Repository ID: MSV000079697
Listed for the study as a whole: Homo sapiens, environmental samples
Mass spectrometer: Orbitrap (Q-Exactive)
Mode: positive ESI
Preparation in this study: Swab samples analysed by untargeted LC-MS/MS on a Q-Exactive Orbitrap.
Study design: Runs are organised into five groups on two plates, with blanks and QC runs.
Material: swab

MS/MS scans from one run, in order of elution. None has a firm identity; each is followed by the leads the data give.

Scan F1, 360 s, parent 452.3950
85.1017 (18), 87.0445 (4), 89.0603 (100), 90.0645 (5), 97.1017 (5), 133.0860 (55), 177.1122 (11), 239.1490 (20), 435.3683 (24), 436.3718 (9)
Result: [M+NH4]+ of C24H50O6; a weak lead is CCCCCCCCCCCCCCOCCOCCOCCOCCOCCO or something close to it. Class: Organooxygen compounds.
Ranked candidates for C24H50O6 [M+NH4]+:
0.55 CCCCCCCCCCCCCCOCCOCCOCCOCCOCCO
0.45 not listed

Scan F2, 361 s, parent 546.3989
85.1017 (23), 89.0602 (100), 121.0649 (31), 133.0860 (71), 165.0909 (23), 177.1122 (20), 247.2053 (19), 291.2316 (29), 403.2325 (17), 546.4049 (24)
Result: [M+NH4]+ of C29H52O8; a weak lead is CCCCCCCCCc1ccc(OCCOCCOCCOCCOCCOCCOCCO)cc1 or something close to it. Class: Benzene and substituted derivatives.
Ranked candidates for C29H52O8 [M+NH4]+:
0.22 CCCCCCCCCc1ccc(OCCOCCOCCOCCOCCOCCOCCO)cc1
0.18 CCCCCCC(C)(C)c1ccc(OCCOCCOCCOCCOCCOCCOCCO)cc1
0.60 not listed

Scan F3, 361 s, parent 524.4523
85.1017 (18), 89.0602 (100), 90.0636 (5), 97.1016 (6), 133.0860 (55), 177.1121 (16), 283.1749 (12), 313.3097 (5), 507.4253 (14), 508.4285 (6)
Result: [M+NH4]+ of C28H58O7; a weak lead is CCCCCCCCCCCCCCCCOCCOCCOCCOCCOCCOCCO or something close to it. Class: Organooxygen compounds.
Ranked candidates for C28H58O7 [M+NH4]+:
0.57 CCCCCCCCCCCCCCCCOCCOCCOCCOCCOCCOCCO
0.43 not listed

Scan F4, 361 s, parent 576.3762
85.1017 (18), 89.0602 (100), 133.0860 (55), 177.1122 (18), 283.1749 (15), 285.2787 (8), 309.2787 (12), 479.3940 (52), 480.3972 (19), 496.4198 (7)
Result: [M+NH4]+ of C26H54O10S; a weak lead is CCCCCCCCCCCCCCOCCOCCOCCOCCOCCOCCOS(=O)(=O)O or something close to it. Class: Organic sulfuric acids and derivatives.
Ranked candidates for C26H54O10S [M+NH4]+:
0.54 CCCCCCCCCCCCCCOCCOCCOCCOCCOCCOCCOS(=O)(=O)O
0.46 not listed

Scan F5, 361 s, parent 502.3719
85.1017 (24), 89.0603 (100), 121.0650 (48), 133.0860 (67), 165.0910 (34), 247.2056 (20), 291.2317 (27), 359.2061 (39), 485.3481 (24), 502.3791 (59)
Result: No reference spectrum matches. Tentative formulas, best first: C27H52NO7+ 0.39. Fragments with one fitting formula: 121.0650 C8H9O+, 89.0603 C4H9O2+, 85.1017 C6H13+. Often a marker: 89.0603 (polyethylene glycol unit); isomers are possible.

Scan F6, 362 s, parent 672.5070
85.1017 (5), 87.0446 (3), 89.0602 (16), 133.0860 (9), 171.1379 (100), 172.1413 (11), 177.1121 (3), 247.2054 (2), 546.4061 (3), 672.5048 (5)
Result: Tentative composition C37H70NO9+. This scan alone may not settle the call.

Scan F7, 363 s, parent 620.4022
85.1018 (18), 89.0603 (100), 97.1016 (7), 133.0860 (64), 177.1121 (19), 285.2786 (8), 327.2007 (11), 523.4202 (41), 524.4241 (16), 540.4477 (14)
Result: [M+NH4]+ of C28H58O11S; probably CCCCCCCCCCCCCCOCCOCCOCCOCCOCCOCCOCCOS(=O)(=O)O or a near isomer. Class: Organic sulfuric acids and derivatives.
Ranked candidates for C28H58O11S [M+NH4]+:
0.71 CCCCCCCCCCCCCCOCCOCCOCCOCCOCCOCCOCCOS(=O)(=O)O
0.29 not listed

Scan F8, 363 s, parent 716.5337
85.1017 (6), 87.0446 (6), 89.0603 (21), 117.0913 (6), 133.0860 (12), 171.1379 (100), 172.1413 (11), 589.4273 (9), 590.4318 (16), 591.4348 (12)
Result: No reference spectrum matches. No confident formula. Fragments with one fitting formula: 117.0913 C6H13O2+, 89.0603 C4H9O2+, 87.0446 C4H7O2+. Often a marker: 89.0603 (polyethylene glycol unit); isomers are possible.

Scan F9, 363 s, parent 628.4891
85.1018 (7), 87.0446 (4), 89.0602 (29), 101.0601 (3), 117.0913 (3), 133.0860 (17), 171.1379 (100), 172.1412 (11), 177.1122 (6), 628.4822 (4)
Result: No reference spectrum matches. No confident formula. Fragments with one fitting formula: 89.0602 C4H9O2+, 85.1018 C6H13+. Often a marker: 89.0602 (polyethylene glycol unit); isomers are possible.

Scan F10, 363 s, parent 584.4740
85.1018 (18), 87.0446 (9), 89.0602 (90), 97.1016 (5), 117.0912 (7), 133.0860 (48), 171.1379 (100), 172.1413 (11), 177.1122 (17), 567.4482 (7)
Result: C30H66NO9+; most likely C30H62O9 as [M+NH4]+. No structure assigned. Class: Organooxygen compounds. This scan alone may not settle the call.
Ranked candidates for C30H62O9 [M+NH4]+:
0.42 CCCCCCCCCCCCCCOCCOCCOCCOCCOCCOCCOCCOCCO
0.58 not listed

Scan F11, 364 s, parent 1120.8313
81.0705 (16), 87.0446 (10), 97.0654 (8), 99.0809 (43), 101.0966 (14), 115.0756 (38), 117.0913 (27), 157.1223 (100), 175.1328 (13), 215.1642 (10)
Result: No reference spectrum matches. No confident formula. Fragments with one fitting formula: 157.1223 C9H17O2+, 115.0756 C6H11O2+, 99.0809 C6H11O+.

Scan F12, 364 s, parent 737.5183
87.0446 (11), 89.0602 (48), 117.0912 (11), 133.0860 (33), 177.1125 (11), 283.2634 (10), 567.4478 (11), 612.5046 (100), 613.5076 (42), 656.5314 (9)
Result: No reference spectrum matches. No confident formula. Fragments with one fitting formula: 117.0912 C6H13O2+, 89.0602 C4H9O2+, 87.0446 C4H7O2+. Often a marker: 89.0602 (polyethylene glycol unit); isomers are possible.

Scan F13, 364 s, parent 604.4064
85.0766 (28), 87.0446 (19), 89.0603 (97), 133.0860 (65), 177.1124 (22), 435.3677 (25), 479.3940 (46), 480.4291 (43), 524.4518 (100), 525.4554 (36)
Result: Tentative composition C28H62NO10S+. This spectrum alone may not be enough to confirm it.
Ranked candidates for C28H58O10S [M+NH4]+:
0.30 CCCCCCCCCCCCCCCCOCCOCCOCCOCCOCCOCCOS(=O)(=O)O
0.70 not listed

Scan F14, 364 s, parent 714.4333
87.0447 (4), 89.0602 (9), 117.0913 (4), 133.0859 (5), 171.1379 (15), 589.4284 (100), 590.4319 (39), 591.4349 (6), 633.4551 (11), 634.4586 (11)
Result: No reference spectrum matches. No confident formula. Fragments with one fitting formula: 89.0602 C4H9O2+.

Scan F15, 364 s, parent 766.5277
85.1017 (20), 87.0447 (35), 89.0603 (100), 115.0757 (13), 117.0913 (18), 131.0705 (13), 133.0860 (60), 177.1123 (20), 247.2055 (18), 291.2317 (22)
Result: [M+NH4]+ of C39H72O13; a weak lead is CCCCCCCCCc1ccc(OCCOCCOCCOCCOCCOCCOCCOCCOCCOCCOCCOCCO)cc1 or something close to it. Class: Phenol ethers.
Ranked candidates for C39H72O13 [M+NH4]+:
0.47 CCCCCCCCCc1ccc(OCCOCCOCCOCCOCCOCCOCCOCCOCCOCCOCCOCCO)cc1
0.53 not listed

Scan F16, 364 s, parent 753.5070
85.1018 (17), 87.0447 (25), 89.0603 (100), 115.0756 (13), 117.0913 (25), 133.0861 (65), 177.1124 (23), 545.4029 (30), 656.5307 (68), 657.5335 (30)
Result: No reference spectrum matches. No confident formula. Fragments with one fitting formula: 117.0913 C6H13O2+, 89.0603 C4H9O2+, 87.0447 C4H7O2+. Often a marker: 89.0603 (polyethylene glycol unit); isomers are possible.

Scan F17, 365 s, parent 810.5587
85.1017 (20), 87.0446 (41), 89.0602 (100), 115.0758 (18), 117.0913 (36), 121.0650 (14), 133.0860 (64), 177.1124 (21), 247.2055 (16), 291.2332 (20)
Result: [M+NH4]+ of C41H76O14; a weak lead is CCCCCCCCCc1ccc(OCCOCCOCCOCCOCCOCCOCCOCCOCCOCCOCCOCCOCCO)cc1 or something close to it.
Ranked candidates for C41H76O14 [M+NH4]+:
0.23 CCCCCCCCCc1ccc(OCCOCCOCCOCCOCCOCCOCCOCCOCCOCCOCCOCCOCCO)cc1
0.05 CCCCCCC(C)(C)c1ccc(OCCOCCOCCOCCOCCOCCOCCOCCOCCOCCOCCOCCOCCO)cc1
0.05 CCC(C)CCC(CC)c1ccc(OCCOCCOCCOCCOCCOCCOCCOCCOCCOCCOCCOCCOCCO)cc1
0.03 CCCCCC(C)(CC)c1ccc(OCCOCCOCCOCCOCCOCCOCCOCCOCCOCCOCCOCCOCCO)cc1
0.64 not listed

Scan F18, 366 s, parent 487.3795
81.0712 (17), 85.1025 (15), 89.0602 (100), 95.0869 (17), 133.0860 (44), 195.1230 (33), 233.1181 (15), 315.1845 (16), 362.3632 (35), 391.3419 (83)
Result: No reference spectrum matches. No confident formula. Fragments with one fitting formula: 89.0602 C4H9O2+. Often a marker: 89.0602 (polyethylene glycol unit); isomers are possible.

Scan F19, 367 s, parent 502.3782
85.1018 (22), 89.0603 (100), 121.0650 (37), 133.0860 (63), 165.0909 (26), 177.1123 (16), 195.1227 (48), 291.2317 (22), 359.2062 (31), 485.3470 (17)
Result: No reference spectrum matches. No confident formula. Fragments with one fitting formula: 121.0650 C8H9O+, 89.0603 C4H9O2+, 85.1018 C6H13+. Often a marker: 89.0603 (polyethylene glycol unit); isomers are possible.

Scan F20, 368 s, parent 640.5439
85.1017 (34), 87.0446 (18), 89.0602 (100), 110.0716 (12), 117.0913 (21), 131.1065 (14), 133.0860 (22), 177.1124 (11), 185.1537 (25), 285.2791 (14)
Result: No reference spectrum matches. No confident formula. Fragments with one fitting formula: 117.0913 C6H13O2+, 89.0602 C4H9O2+, 85.1017 C6H13+. Often a marker: 89.0602 (polyethylene glycol unit); isomers are possible.

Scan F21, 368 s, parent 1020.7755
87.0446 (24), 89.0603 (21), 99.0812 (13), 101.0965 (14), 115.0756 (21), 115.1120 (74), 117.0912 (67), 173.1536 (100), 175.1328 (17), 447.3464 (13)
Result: Tentative composition C52H110NO17+.
Ranked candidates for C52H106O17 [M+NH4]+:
0.31 CCCCOCC(C)OCC(C)OCC(C)OCC(C)OCC(C)OCC(C)OCC(C)OCC(C)OCC(C)OCC(C)OCC(C)OCC(C)OCC(C)OCC(C)OCC(C)OCC(C)O
0.69 not listed

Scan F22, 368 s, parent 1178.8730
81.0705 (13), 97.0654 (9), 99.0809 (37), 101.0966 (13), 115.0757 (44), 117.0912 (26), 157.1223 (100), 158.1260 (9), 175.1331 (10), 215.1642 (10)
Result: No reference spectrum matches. No confident formula. Fragments with one fitting formula: 157.1223 C9H17O2+, 115.0757 C6H11O2+, 99.0809 C6H11O+.

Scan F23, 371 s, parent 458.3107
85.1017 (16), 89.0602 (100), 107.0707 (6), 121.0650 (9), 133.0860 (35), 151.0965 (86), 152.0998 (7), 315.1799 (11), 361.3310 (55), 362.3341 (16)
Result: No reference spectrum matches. No confident formula. Fragments with one fitting formula: 121.0650 C8H9O+, 89.0602 C4H9O2+, 85.1017 C6H13+. Often a marker: 89.0602 (polyethylene glycol unit); isomers are possible.

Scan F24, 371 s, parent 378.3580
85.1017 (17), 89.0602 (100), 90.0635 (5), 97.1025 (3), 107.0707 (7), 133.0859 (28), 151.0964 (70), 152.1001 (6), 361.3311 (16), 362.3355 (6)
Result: [M+NH4]+ of C21H44O4; a weak lead is 2-[2-(2-pentadecoxyethoxy)ethoxy]ethanol, CCCCCCCCCCCCCCCOCCOCCOCCO or something close to it. Class: Organooxygen compounds.
Ranked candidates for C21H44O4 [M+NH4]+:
0.66 2-[2-(2-pentadecoxyethoxy)ethoxy]ethanol, CCCCCCCCCCCCCCCOCCOCCOCCO
0.34 not listed

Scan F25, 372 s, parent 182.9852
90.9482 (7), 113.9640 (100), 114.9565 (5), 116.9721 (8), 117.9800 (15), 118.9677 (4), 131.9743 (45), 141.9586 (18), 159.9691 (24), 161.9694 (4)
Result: Likely inorganic or metal-containing ion.

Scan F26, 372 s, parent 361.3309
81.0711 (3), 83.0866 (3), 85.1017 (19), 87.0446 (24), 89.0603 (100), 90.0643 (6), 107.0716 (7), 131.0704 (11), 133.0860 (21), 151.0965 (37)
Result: [M+H]+ of C21H44O4; a weak lead is 2-[2-(2-pentadecoxyethoxy)ethoxy]ethanol, CCCCCCCCCCCCCCCOCCOCCOCCO or something close to it. Class: Organooxygen compounds.
Ranked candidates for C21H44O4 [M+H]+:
0.54 2-[2-(2-pentadecoxyethoxy)ethoxy]ethanol, CCCCCCCCCCCCCCCOCCOCCOCCO
0.46 not listed

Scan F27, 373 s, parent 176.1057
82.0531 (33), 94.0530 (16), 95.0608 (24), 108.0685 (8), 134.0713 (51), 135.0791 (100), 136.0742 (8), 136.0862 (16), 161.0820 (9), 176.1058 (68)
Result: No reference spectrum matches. No confident formula. Fragments with one fitting formula: 134.0713 C7H8N3+.

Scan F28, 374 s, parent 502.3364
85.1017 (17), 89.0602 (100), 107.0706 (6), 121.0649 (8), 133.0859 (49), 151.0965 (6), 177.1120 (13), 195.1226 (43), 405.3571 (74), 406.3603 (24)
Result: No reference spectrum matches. No confident formula. Fragments with one fitting formula: 121.0649 C8H9O+, 89.0602 C4H9O2+, 85.1017 C6H13+. Often a marker: 89.0602 (polyethylene glycol unit); isomers are possible.

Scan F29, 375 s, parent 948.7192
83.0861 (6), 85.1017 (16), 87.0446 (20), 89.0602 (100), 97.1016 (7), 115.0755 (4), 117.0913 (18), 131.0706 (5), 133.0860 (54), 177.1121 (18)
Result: C48H102NO16+; most likely C48H98O16 as [M+NH4]+. No structure assigned.
Ranked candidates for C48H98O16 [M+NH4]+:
0.48 CCCCCCCCCCCCCCCCCCOCCOCCOCCOCCOCCOCCOCCOCCOCCOCCOCCOCCOCCOCCOCCO
0.52 not listed

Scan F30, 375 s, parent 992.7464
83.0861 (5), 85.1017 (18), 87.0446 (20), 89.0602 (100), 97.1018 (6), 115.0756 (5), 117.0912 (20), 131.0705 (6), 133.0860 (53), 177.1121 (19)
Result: [M+NH4]+ of C50H102O17; a weak lead is CCCCCCCCCCCCCCCCCCOCCOCCOCCOCCOCCOCCOCCOCCOCCOCCOCCOCCOCCOCCOCCOCCO or something close to it.
Ranked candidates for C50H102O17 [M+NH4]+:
0.53 CCCCCCCCCCCCCCCCCCOCCOCCOCCOCCOCCOCCOCCOCCOCCOCCOCCOCCOCCOCCOCCOCCO
0.04 CC(C)CCCCCCCCCCCCCCCOCCOCCOCCOCCOCCOCCOCCOCCOCCOCCOCCOCCOCCOCCOCCOCCO
0.43 not listed

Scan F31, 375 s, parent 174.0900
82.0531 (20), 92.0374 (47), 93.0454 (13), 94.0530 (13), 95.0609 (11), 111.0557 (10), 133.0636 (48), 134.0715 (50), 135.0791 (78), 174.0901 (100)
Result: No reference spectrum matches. No confident formula. Fragments with one fitting formula: 134.0715 C7H8N3+, 95.0609 C5H7N2+.

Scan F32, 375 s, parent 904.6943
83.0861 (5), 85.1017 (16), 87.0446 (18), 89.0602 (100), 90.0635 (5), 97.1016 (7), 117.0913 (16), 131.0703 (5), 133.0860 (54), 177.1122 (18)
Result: C46H98NO15+; most likely C46H94O15 as [M+NH4]+. No structure assigned. Class: Organooxygen compounds.
Ranked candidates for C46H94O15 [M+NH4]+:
0.48 CCCCCCCCCCCCCCCCCCOCCOCCOCCOCCOCCOCCOCCOCCOCCOCCOCCOCCOCCOCCO
0.52 not listed

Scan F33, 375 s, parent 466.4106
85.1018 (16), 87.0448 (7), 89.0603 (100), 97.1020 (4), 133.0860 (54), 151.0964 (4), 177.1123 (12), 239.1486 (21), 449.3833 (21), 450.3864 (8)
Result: [M+NH4]+ of C25H52O6; a weak lead is CCCCCCCCCCCCCCCOCCOCCOCCOCCOCCO or something close to it. Class: Organooxygen compounds.
Ranked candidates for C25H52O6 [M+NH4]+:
0.54 CCCCCCCCCCCCCCCOCCOCCOCCOCCOCCO
0.46 not listed

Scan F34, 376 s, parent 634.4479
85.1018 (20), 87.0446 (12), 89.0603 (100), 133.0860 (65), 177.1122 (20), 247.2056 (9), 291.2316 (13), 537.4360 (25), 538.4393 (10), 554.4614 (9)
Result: [M+NH4]+ of C33H60O10; best candidate, uncertain: Nonoxynol-9, CCCCCCCCCc1ccc(OCCOCCOCCOCCOCCOCCOCCOCCOCCO)cc1. Class: Phenol ethers.
Ranked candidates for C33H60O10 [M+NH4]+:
0.59 Nonoxynol-9, CCCCCCCCCc1ccc(OCCOCCOCCOCCOCCOCCOCCOCCOCCO)cc1
0.06 CCC(C)CCC(CC)c1ccc(OCCOCCOCCOCCOCCOCCOCCOCCOCCO)cc1
0.05 CCC(C)CC(C)(CC)c1ccc(OCCOCCOCCOCCOCCOCCOCCOCCOCCO)cc1
0.03 CCCCCCCCCc1ccccc1OCCOCCOCCOCCOCCOCCOCCOCCOCCO
0.27 not listed
